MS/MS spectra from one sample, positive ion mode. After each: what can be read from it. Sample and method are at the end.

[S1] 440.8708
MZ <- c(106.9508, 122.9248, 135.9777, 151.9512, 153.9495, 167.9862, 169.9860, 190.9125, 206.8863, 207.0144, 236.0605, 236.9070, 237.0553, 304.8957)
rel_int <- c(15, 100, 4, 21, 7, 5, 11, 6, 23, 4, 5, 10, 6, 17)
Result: Likely inorganic or metal-containing ion. RT = 36 s

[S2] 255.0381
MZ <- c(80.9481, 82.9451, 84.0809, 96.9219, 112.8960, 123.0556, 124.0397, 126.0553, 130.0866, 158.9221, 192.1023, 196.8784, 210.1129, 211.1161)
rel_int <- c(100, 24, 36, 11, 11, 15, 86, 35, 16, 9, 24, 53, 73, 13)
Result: Ion formula probably C8H12KN2O5+. This ion alone may not settle the call. RT = 41 s

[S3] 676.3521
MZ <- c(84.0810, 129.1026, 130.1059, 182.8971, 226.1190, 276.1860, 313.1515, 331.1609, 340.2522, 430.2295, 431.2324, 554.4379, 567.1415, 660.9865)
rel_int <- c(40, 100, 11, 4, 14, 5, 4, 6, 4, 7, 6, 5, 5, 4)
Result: Low-mass fragments fit 129.1026 C6H13N2O+, 84.0810 C5H10N+. Commonly read as 84.0810 (lysine or pipecolate immonium), though other structures fit. RT = 175 s

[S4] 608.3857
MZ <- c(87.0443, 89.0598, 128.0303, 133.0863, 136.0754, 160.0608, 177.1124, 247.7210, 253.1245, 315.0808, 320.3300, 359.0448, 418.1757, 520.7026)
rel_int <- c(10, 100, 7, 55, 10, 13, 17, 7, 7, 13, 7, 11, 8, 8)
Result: [M+NH4]+ of C26H54O14, probably HO-PEG13-OH, OCCOCCOCCOCCOCCOCCOCCOCCOCCOCCOCCOCCOCCO. Likely class: Organooxygen compounds. RT = 212 s.
Peak formulas, by exact mass: 177.1124: C8H17O4+ from *CCOCCOCCOCCO; 160.0608: C6H10NO4+; 133.0863: C6H13O3+ from *CCOCCOCCO; 89.0598: C4H9O2+ from *CCOCCO; 87.0443: C4H7O2+
Candidates for C26H54O14 [M+NH4]+, with the chance of each: HO-PEG13-OH, OCCOCCOCCOCCOCCOCCOCCOCCOCCOCCOCCOCCOCCO: 75%; none of these: 25%

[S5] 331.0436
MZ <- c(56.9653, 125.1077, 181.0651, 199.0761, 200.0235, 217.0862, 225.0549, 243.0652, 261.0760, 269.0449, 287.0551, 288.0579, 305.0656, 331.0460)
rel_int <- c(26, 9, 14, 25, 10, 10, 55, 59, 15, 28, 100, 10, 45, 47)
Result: Formula candidates: C10H12N4O7P+ 0.11. Neutral losses: CO2 to 287.0551. Low-mass fragments fit 125.1077 C7H13N2+. RT = 222 s

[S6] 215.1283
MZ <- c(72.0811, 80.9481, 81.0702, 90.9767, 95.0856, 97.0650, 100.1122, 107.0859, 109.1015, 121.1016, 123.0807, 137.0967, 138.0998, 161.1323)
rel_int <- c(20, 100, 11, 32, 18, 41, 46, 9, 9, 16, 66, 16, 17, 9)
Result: C11H19O4+; most likely C11H18O4 as [M+H]+. No structure assigned. Much of the strong signal is not assigned to this ion. RT = 283 s

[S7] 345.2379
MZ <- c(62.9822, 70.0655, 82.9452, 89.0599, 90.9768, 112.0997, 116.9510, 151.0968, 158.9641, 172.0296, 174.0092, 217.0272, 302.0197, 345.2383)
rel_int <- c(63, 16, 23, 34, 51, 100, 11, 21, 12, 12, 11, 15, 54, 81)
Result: Low-mass fragments fit 151.0968 C6H15O4+, 89.0599 C4H9O2+, 70.0655 C4H8N+. Commonly read as 89.0599 (polyethylene glycol unit), 70.0655 (proline immonium), though other structures fit. RT = 455 s

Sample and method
Organism or sample type: Rattus norvegicus
Instrument: Q Exactive
Sex: female
Title: Nicotine Feeding Response Metabolomics
Repository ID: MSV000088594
